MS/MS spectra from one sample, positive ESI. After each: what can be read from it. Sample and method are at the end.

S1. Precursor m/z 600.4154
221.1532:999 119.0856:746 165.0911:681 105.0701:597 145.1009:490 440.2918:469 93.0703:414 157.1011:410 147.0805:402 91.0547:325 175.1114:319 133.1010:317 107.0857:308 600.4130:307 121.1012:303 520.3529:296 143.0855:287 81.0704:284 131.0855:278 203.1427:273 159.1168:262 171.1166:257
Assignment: Tentative formulas, best first: C36H59NO4P+ (100% of fragment height). Small ions: 171.1166 C13H15+, 159.1168 C12H15+, 157.1011 C12H13+, 145.1009 C11H13+, 143.0855 C11H11+, 133.1010 C10H13+, 131.0855 C10H11+, 121.1012 C9H13+, 119.0856 C9H11+, 107.0857 C8H11+, 105.0701 C8H9+, 93.0703 C7H9+, 91.0547 C7H7+, 81.0704 C6H9+. Often a marker: 91.0547 (benzyl or tropylium); isomers are possible. Collision energy 27.5.

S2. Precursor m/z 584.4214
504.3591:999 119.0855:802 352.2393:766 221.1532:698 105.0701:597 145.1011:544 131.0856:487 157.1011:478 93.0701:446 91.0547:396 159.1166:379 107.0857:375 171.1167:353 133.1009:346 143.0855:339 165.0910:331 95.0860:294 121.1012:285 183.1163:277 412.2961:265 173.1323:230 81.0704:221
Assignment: Tentative formulas, best first: C36H59NO3P+ (100% of fragment height). Small ions: 173.1323 C13H17+, 171.1167 C13H15+, 159.1166 C12H15+, 157.1011 C12H13+, 145.1011 C11H13+, 143.0855 C11H11+, 133.1009 C10H13+, 131.0856 C10H11+, 121.1012 C9H13+, 119.0855 C9H11+, 107.0857 C8H11+, 105.0701 C8H9+, 95.0860 C7H11+, 93.0701 C7H9+, 91.0547 C7H7+, 81.0704 C6H9+. Often a marker: 91.0547 (benzyl or tropylium); isomers are possible. Collision energy 27.5.

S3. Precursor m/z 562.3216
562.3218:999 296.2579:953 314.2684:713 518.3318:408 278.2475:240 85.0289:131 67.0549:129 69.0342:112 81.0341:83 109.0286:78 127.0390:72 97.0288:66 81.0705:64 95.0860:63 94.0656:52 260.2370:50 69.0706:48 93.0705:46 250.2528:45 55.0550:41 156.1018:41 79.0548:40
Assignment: Likely formula C27H47NO11 ([M+H]+, ion C27H48NO11+). Collision energy 27.5.
Assigned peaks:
- 55.0550 C4H7+
- 67.0549 C5H7+
- 69.0342 C4H5O+
- 69.0706 C5H9+
- 79.0548 C6H7+
- 81.0341 C5H5O+
- 81.0705 C6H9+
- 85.0289 C4H5O2+
- 93.0705 C7H9+
- 94.0656 C6H8N+
- 95.0860 C7H11+
- 97.0288 C5H5O2+
- 109.0286 C6H5O2+
- 127.0390 C6H7O3+
- 156.1018 C8H14NO2+
- 250.2528 C17H32N+
- 260.2370 C18H30N+
- 278.2475 C18H32NO+
- 296.2579 C18H34NO2+
- 314.2684 C18H36NO3+
- 518.3318 C26H48NO9+ (CO2 lost)
- 562.3218 C27H48NO11+ (precursor)

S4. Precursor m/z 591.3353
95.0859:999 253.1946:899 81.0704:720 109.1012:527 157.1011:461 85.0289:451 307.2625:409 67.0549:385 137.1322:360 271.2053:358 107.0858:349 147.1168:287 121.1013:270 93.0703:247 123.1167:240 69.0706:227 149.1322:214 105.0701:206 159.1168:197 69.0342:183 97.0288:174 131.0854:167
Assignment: Tentative formulas, best first: C29H51O12+ (88% of fragment height). Small ions: 159.1168 C12H15+, 157.1011 C12H13+, 149.1322 C11H17+, 147.1168 C11H15+, 137.1322 C10H17+, 131.0854 C10H11+, 123.1167 C9H15+, 121.1013 C9H13+, 109.1012 C8H13+, 107.0858 C8H11+, 105.0701 C8H9+, 97.0288 C5H5O2+, 95.0859 C7H11+, 93.0703 C7H9+, 85.0289 C4H5O2+, 81.0704 C6H9+. Collision energy 27.5.

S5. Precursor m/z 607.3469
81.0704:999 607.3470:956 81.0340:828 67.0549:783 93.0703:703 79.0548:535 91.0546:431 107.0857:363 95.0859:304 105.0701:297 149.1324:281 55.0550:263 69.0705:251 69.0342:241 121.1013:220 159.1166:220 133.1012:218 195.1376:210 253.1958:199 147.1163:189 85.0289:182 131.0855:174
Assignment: Ion formula probably C33H51O10+. Collision energy 27.5.
Assigned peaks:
- 55.0550 C4H7+
- 67.0549 C5H7+
- 69.0342 C4H5O+
- 69.0705 C5H9+
- 79.0548 C6H7+
- 81.0340 C5H5O+
- 81.0704 C6H9+
- 85.0289 C4H5O2+
- 91.0546 C7H7+
- 93.0703 C7H9+
- 95.0859 C7H11+
- 105.0701 C8H9+
- 107.0857 C8H11+
- 121.1013 C9H13+
- 131.0855 C10H11+
- 133.1012 C10H13+
- 147.1163 C11H15+
- 149.1324 C11H17+
- 159.1166 C12H15+
- 195.1376 C12H19O2+
- 253.1958 C19H25+
- 607.3470 C33H51O10+ (precursor)

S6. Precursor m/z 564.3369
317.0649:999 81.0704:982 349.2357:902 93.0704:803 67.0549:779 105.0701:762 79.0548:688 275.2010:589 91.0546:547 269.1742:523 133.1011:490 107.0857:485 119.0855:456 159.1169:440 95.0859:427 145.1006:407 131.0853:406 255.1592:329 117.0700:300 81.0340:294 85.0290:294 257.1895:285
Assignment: Likely formula C27H46O11 ([M+NH4]+, ion C27H50NO11+). Collision energy 27.5.
Assigned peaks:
- 67.0549 C5H7+
- 79.0548 C6H7+
- 81.0340 C5H5O+
- 81.0704 C6H9+
- 85.0290 C4H5O2+
- 91.0546 C7H7+
- 93.0704 C7H9+
- 95.0859 C7H11+
- 105.0701 C8H9+
- 107.0857 C8H11+
- 117.0700 C9H9+
- 119.0855 C9H11+
- 131.0853 C10H11+
- 133.1011 C10H13+
- 145.1006 C11H13+
- 159.1169 C12H15+
- 255.1592 C14H23O4+
- 257.1895 C18H25O+
- 269.1742 C15H25O4+
- 275.2010 C18H27O2+

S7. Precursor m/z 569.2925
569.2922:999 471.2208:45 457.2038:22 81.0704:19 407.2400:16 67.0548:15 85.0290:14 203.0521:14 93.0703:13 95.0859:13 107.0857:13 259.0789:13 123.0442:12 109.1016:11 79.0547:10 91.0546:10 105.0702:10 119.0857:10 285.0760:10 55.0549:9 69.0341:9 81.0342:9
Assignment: Ion formula probably C27H46NaO11+. This spectrum alone may not be enough to confirm it. Collision energy 27.5.
Assigned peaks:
- 55.0549 C4H7+
- 67.0548 C5H7+
- 69.0341 C4H5O+
- 79.0547 C6H7+
- 81.0342 C5H5O+
- 81.0704 C6H9+
- 85.0290 C4H5O2+
- 91.0546 C7H7+
- 93.0703 C7H9+
- 95.0859 C7H11+
- 105.0702 C8H9+
- 107.0857 C8H11+
- 109.1016 C8H13+
- 119.0857 C9H11+
- 123.0442 C7H7O2+
- 203.0521 C6H12NaO6+
- 259.0789 C9H16NaO7+
- 285.0760 C16H13O5+
- 407.2400 C21H36NaO6+
- 457.2038 C20H34NaO10+
- 569.2922 C27H46NaO11+ (precursor)

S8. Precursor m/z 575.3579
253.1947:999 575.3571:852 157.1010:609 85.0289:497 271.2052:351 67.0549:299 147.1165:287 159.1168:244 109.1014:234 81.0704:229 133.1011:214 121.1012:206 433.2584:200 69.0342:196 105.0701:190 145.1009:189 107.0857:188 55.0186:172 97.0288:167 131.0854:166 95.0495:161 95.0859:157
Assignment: Tentatively C=C1CCC2(OC1)OC1CC3C4CC=C5CC(OC6OC(CO)C(O)C(O)C6O)CCC5(C)C4CCC3(C)C1C2C or a related isomer (C33H50O8, [M+H]+). Collision energy 27.5.
Chance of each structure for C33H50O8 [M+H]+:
- 0.18 C=C1CCC2(OC1)OC1CC3C4CC=C5CC(OC6OC(CO)C(O)C(O)C6O)CCC5(C)C4CCC3(C)C1C2C
- 0.82 other
Assigned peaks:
- 55.0186 C3H3O+
- 67.0549 C5H7+
- 69.0342 C4H5O+
- 81.0704 C6H9+
- 85.0289 C4H5O2+
- 95.0495 C6H7O+
- 95.0859 C7H11+
- 97.0288 C5H5O2+
- 105.0701 C8H9+
- 107.0857 C8H11+
- 109.1014 C8H13+
- 121.1012 C9H13+
- 131.0854 C10H11+
- 133.1011 C10H13+
- 145.1009 C11H13+
- 147.1165 C11H15+
- 157.1010 C12H13+
- 159.1168 C12H15+
- 253.1947 C19H25+
- 271.2052 C19H27O+
- 433.2584 C25H37O6+
- 575.3571 C33H51O8+ (precursor)

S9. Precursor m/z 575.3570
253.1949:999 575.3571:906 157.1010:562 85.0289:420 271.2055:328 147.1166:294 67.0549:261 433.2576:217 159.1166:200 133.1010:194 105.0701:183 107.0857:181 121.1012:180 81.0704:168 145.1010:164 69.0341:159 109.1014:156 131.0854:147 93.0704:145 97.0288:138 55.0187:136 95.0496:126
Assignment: Tentatively C=C1CCC2(OC1)OC1CC3C4CC=C5CC(OC6OC(CO)C(O)C(O)C6O)CCC5(C)C4CCC3(C)C1C2C or a related isomer (C33H50O8, [M+H]+). Collision energy 27.5.
Chance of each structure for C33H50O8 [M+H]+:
- 0.18 C=C1CCC2(OC1)OC1CC3C4CC=C5CC(OC6OC(CO)C(O)C(O)C6O)CCC5(C)C4CCC3(C)C1C2C
- 0.82 other
Assigned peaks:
- 55.0187 C3H3O+
- 67.0549 C5H7+
- 69.0341 C4H5O+
- 81.0704 C6H9+
- 85.0289 C4H5O2+
- 93.0704 C7H9+
- 95.0496 C6H7O+
- 97.0288 C5H5O2+
- 105.0701 C8H9+
- 107.0857 C8H11+
- 109.1014 C8H13+
- 121.1012 C9H13+
- 131.0854 C10H11+
- 133.1010 C10H13+
- 145.1010 C11H13+
- 147.1166 C11H15+
- 157.1010 C12H13+
- 159.1166 C12H15+
- 253.1949 C19H25+
- 271.2055 C19H27O+
- 433.2576 C25H37O6+
- 575.3571 C33H51O8+ (precursor)

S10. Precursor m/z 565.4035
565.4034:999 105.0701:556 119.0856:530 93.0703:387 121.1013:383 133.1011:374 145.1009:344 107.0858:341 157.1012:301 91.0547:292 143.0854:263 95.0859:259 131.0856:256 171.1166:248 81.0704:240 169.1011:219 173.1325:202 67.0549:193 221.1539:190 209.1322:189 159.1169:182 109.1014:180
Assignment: Tentatively CC(C#CC1=C(C)CC(O)CC1(C)C)=CC=CC(C)=CC=CC=C(C)C=CC=C(C)C#CC1C(C)=CC(O)CC1(C)C or a related isomer (C40H52O2, [M+H]+). Class: Prenol lipids. Collision energy 27.5.
Chance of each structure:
- 0.05 violaxanthin, CC(C=CC=C(C)C=CC12OC1(C)CC(O)CC2(C)C)=CC=CC=C(C)C=CC=C(C)C=CC12OC1(C)CC(O)CC2(C)C as [M+H-2H2O]+
- 0.05 CC(C#CC1=C(C)CC(O)CC1(C)C)=CC=CC(C)=CC=CC=C(C)C=CC=C(C)C#CC1C(C)=CC(O)CC1(C)C as [M+H]+
- 0.90 other
Assigned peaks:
- 67.0549 C5H7+
- 81.0704 C6H9+
- 91.0547 C7H7+
- 93.0703 C7H9+
- 95.0859 C7H11+
- 105.0701 C8H9+
- 107.0858 C8H11+
- 109.1014 C8H13+
- 119.0856 C9H11+
- 121.1013 C9H13+
- 131.0856 C10H11+
- 133.1011 C10H13+
- 143.0854 C11H11+
- 145.1009 C11H13+
- 157.1012 C12H13+
- 159.1169 C12H15+
- 169.1011 C13H13+
- 171.1166 C13H15+
- 173.1325 C13H17+
- 209.1322 C16H17+
- 221.1539 C14H21O2+
- 565.4034 C40H53O2+ (precursor)

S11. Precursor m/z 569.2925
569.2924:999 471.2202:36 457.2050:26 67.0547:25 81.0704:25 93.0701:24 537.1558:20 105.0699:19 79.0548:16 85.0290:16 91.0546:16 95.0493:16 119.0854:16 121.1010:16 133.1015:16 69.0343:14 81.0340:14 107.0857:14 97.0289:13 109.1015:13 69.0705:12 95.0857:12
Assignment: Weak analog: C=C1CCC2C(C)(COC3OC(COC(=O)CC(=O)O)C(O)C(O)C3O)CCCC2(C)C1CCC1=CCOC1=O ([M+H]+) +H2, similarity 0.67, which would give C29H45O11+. Tentative formulas, best first: C27H46NaO11+ (90% of fragment height); C33H45O6S+ (90% of fragment height); C29H45O11+ (86% of fragment height). Small ions: 133.1015 C10H13+, 121.1010 C9H13+, 119.0854 C9H11+, 109.1015 C8H13+, 107.0857 C8H11+, 105.0699 C8H9+, 97.0289 C5H5O2+, 95.0857 C7H11+, 95.0493 C6H7O+, 93.0701 C7H9+, 91.0546 C7H7+, 85.0290 C4H5O2+, 81.0704 C6H9+, 81.0340 C5H5O+, 79.0548 C6H7+, 69.0705 C5H9+, 67.0547 C5H7+. Often a marker: 91.0546 (benzyl or tropylium); isomers are possible. Collision energy 27.5.

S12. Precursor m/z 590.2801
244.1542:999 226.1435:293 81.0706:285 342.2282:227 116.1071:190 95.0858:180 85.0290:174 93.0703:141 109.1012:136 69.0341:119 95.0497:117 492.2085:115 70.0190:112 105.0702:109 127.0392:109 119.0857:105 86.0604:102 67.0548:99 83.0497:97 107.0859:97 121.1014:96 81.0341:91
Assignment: Ion formula probably C27H44NO13+. Collision energy 27.5.
Assigned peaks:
- 67.0548 C5H7+
- 69.0341 C4H5O+
- 81.0341 C5H5O+
- 81.0706 C6H9+
- 83.0497 C5H7O+
- 85.0290 C4H5O2+
- 86.0604 C4H8NO+
- 93.0703 C7H9+
- 95.0497 C6H7O+
- 95.0858 C7H11+
- 105.0702 C8H9+
- 107.0859 C8H11+
- 109.1012 C8H13+
- 116.1071 C6H14NO+
- 119.0857 C9H11+
- 121.1014 C9H13+
- 127.0392 C6H7O3+
- 226.1435 C12H20NO3+
- 244.1542 C12H22NO4+
- 342.2282 C18H32NO5+
- 492.2085 C21H34NO12+ (C6H10O lost)

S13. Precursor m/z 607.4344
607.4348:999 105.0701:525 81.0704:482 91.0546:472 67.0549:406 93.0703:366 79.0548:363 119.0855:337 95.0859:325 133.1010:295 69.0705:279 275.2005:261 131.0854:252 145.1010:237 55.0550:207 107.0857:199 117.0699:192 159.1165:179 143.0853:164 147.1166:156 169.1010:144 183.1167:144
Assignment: Tentative formulas, best first: C39H59O5+ (90% of fragment height). If C39H59O5+: fragments: 275.2005 C18H27O2+, 183.1167 C14H15+, 169.1010 C13H13+, 159.1165 C12H15+, 147.1166 C11H15+, 145.1010 C11H13+, 143.0853 C11H11+, 133.1010 C10H13+, 131.0854 C10H11+, 119.0855 C9H11+, 117.0699 C9H9+, 107.0857 C8H11+, 105.0701 C8H9+, 95.0859 C7H11+, 93.0703 C7H9+, 91.0546 C7H7+, 81.0704 C6H9+, 79.0548 C6H7+, 69.0705 C5H9+, 67.0549 C5H7+, 55.0550 C4H7+. Collision energy 27.5.

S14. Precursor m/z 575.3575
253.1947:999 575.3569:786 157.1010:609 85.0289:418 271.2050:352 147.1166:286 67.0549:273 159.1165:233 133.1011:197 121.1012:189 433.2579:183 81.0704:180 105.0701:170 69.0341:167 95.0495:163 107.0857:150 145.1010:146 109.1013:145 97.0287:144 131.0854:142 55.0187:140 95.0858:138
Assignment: Tentatively C=C1CCC2(OC1)OC1CC3C4CC=C5CC(OC6OC(CO)C(O)C(O)C6O)CCC5(C)C4CCC3(C)C1C2C or a related isomer (C33H50O8, [M+H]+). Collision energy 27.5.
Chance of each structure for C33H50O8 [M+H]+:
- 0.18 C=C1CCC2(OC1)OC1CC3C4CC=C5CC(OC6OC(CO)C(O)C(O)C6O)CCC5(C)C4CCC3(C)C1C2C
- 0.82 other
Assigned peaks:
- 55.0187 C3H3O+
- 67.0549 C5H7+
- 69.0341 C4H5O+
- 81.0704 C6H9+
- 85.0289 C4H5O2+
- 95.0495 C6H7O+
- 95.0858 C7H11+
- 97.0287 C5H5O2+
- 105.0701 C8H9+
- 107.0857 C8H11+
- 109.1013 C8H13+
- 121.1012 C9H13+
- 131.0854 C10H11+
- 133.1011 C10H13+
- 145.1010 C11H13+
- 147.1166 C11H15+
- 157.1010 C12H13+
- 159.1165 C12H15+
- 253.1947 C19H25+
- 271.2050 C19H27O+
- 433.2579 C25H37O6+
- 575.3569 C33H51O8+ (precursor)

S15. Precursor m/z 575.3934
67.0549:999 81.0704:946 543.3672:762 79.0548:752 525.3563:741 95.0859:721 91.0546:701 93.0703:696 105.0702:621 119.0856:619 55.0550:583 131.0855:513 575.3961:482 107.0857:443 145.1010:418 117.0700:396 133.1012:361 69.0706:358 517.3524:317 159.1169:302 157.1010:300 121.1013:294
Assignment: Likely formula C34H54O7 ([M+H]+, ion C34H55O7+). Collision energy 27.5.
Assigned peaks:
- 55.0550 C4H7+
- 67.0549 C5H7+
- 69.0706 C5H9+
- 79.0548 C6H7+
- 81.0704 C6H9+
- 91.0546 C7H7+
- 93.0703 C7H9+
- 95.0859 C7H11+
- 105.0702 C8H9+
- 107.0857 C8H11+
- 117.0700 C9H9+
- 119.0856 C9H11+
- 121.1013 C9H13+
- 131.0855 C10H11+
- 133.1012 C10H13+
- 145.1010 C11H13+
- 157.1010 C12H13+
- 159.1169 C12H15+
- 517.3524 C31H49O6+ (C3H6O lost)
- 525.3563 C33H49O5+ (CH6O2 lost)
- 543.3672 C33H51O6+ (CH4O lost)
- 575.3961 C34H55O7+ (precursor)

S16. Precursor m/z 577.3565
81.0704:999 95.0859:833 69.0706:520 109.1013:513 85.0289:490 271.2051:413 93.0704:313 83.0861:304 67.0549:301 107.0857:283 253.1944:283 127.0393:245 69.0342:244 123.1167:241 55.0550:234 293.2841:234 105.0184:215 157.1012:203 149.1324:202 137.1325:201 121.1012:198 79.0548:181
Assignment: Small ions: 157.1012 C12H13+, 149.1324 C11H17+, 137.1325 C10H17+, 127.0393 C6H7O3+, 123.1167 C9H15+, 121.1012 C9H13+, 109.1013 C8H13+, 107.0857 C8H11+, 105.0184 C3H5O4+, 95.0859 C7H11+, 93.0704 C7H9+, 85.0289 C4H5O2+, 83.0861 C6H11+, 81.0704 C6H9+, 79.0548 C6H7+. Collision energy 27.5.

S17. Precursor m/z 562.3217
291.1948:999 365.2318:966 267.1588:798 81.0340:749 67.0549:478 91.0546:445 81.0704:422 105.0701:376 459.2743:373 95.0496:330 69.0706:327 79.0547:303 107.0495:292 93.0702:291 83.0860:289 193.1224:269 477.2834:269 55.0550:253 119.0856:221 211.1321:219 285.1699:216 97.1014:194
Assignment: Likely formula C27H44O11 ([M+NH4]+, ion C27H48NO11+). Collision energy 27.5.
Assigned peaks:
- 55.0550 C4H7+
- 67.0549 C5H7+
- 69.0706 C5H9+
- 79.0547 C6H7+
- 81.0340 C5H5O+
- 81.0704 C6H9+
- 83.0860 C6H11+
- 91.0546 C7H7+
- 93.0702 C7H9+
- 95.0496 C6H7O+
- 97.1014 C7H13+
- 105.0701 C8H9+
- 107.0495 C7H7O+
- 119.0856 C9H11+
- 193.1224 C12H17O2+
- 211.1321 C12H19O3+
- 267.1588 C15H23O4+
- 285.1699 C15H25O5+
- 291.1948 C18H27O3+
- 365.2318 C21H33O5+

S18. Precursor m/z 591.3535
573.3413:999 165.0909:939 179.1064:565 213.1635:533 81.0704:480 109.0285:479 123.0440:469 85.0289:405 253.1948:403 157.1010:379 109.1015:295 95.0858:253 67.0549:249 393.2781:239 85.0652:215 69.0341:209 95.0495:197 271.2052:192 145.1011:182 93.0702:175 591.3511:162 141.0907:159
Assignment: Likely formula C33H50O9 ([M+H]+, ion C33H51O9+). Collision energy 27.5.
Assigned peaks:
- 67.0549 C5H7+
- 69.0341 C4H5O+
- 81.0704 C6H9+
- 85.0289 C4H5O2+
- 85.0652 C5H9O+
- 93.0702 C7H9+
- 95.0495 C6H7O+
- 95.0858 C7H11+
- 109.0285 C6H5O2+
- 109.1015 C8H13+
- 123.0440 C7H7O2+
- 141.0907 C8H13O2+
- 145.1011 C11H13+
- 157.1010 C12H13+
- 165.0909 C10H13O2+
- 179.1064 C11H15O2+
- 213.1635 C16H21+
- 253.1948 C19H25+
- 271.2052 C19H27O+
- 393.2781 C27H37O2+
- 573.3413 C33H49O8+ (H2O lost)
- 591.3511 C33H51O9+ (precursor)

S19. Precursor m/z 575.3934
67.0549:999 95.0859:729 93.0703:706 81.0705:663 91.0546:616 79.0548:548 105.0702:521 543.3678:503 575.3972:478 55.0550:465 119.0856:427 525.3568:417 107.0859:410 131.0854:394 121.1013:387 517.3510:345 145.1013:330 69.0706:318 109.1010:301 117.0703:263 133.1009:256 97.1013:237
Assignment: Likely formula C34H54O7 ([M+H]+, ion C34H55O7+). Collision energy 27.5.
Assigned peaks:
- 55.0550 C4H7+
- 67.0549 C5H7+
- 69.0706 C5H9+
- 79.0548 C6H7+
- 81.0705 C6H9+
- 91.0546 C7H7+
- 93.0703 C7H9+
- 95.0859 C7H11+
- 97.1013 C7H13+
- 105.0702 C8H9+
- 107.0859 C8H11+
- 109.1010 C8H13+
- 117.0703 C9H9+
- 119.0856 C9H11+
- 121.1013 C9H13+
- 131.0854 C10H11+
- 133.1009 C10H13+
- 145.1013 C11H13+
- 517.3510 C31H49O6+ (C3H6O lost)
- 525.3568 C33H49O5+ (CH6O2 lost)
- 543.3678 C33H51O6+ (CH4O lost)
- 575.3972 C34H55O7+ (precursor)

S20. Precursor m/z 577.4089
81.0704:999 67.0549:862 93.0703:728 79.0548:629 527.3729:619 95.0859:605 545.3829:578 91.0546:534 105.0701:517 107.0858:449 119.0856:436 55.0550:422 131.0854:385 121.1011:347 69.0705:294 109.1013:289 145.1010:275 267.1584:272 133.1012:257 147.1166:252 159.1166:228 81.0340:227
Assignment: Likely formula C34H56O7 ([M+H]+, ion C34H57O7+). Collision energy 27.5.
Assigned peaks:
- 55.0550 C4H7+
- 67.0549 C5H7+
- 69.0705 C5H9+
- 79.0548 C6H7+
- 81.0340 C5H5O+
- 81.0704 C6H9+
- 91.0546 C7H7+
- 93.0703 C7H9+
- 95.0859 C7H11+
- 105.0701 C8H9+
- 107.0858 C8H11+
- 109.1013 C8H13+
- 119.0856 C9H11+
- 121.1011 C9H13+
- 131.0854 C10H11+
- 133.1012 C10H13+
- 145.1010 C11H13+
- 147.1166 C11H15+
- 159.1166 C12H15+
- 267.1584 C15H23O4+
- 527.3729 C33H51O5+ (CH6O2 lost)
- 545.3829 C33H53O6+ (CH4O lost)

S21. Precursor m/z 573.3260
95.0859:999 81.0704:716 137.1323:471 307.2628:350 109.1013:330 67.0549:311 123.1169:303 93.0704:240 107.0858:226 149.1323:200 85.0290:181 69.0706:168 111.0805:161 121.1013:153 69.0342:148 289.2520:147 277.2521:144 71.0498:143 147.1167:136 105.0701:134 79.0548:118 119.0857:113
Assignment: Likely formula C29H48O11 ([M+H]+, ion C29H49O11+). Collision energy 27.5.
Assigned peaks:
- 67.0549 C5H7+
- 69.0342 C4H5O+
- 69.0706 C5H9+
- 71.0498 C4H7O+
- 79.0548 C6H7+
- 81.0704 C6H9+
- 85.0290 C4H5O2+
- 93.0704 C7H9+
- 95.0859 C7H11+
- 105.0701 C8H9+
- 107.0858 C8H11+
- 109.1013 C8H13+
- 111.0805 C7H11O+
- 119.0857 C9H11+
- 121.1013 C9H13+
- 123.1169 C9H15+
- 137.1323 C10H17+
- 147.1167 C11H15+
- 149.1323 C11H17+
- 277.2521 C19H33O+
- 289.2520 C20H33O+
- 307.2628 C20H35O2+

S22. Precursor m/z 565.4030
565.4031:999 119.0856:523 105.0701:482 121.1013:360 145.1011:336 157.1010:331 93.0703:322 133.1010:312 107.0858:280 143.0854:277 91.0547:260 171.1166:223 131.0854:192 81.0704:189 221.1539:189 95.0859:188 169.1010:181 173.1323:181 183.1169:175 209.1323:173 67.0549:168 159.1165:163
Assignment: Tentatively CC(C#CC1=C(C)CC(O)CC1(C)C)=CC=CC(C)=CC=CC=C(C)C=CC=C(C)C#CC1C(C)=CC(O)CC1(C)C or a related isomer (C40H52O2, [M+H]+). Class: Prenol lipids. Collision energy 27.5.
Chance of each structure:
- 0.05 violaxanthin, CC(C=CC=C(C)C=CC12OC1(C)CC(O)CC2(C)C)=CC=CC=C(C)C=CC=C(C)C=CC12OC1(C)CC(O)CC2(C)C as [M+H-2H2O]+
- 0.05 CC(C#CC1=C(C)CC(O)CC1(C)C)=CC=CC(C)=CC=CC=C(C)C=CC=C(C)C#CC1C(C)=CC(O)CC1(C)C as [M+H]+
- 0.90 other
Assigned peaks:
- 67.0549 C5H7+
- 81.0704 C6H9+
- 91.0547 C7H7+
- 93.0703 C7H9+
- 95.0859 C7H11+
- 105.0701 C8H9+
- 107.0858 C8H11+
- 119.0856 C9H11+
- 121.1013 C9H13+
- 131.0854 C10H11+
- 133.1010 C10H13+
- 143.0854 C11H11+
- 145.1011 C11H13+
- 157.1010 C12H13+
- 159.1165 C12H15+
- 169.1010 C13H13+
- 171.1166 C13H15+
- 173.1323 C13H17+
- 183.1169 C14H15+
- 209.1323 C16H17+
- 221.1539 C14H21O2+
- 565.4031 C40H53O2+ (precursor)

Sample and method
Source given for the study: Dioscorea bulbifera
Mass spectrometer: Q Exactive
Dataset: Reference metabolome of Dioscorea bulbifera, several tissues, redundant spectra removed
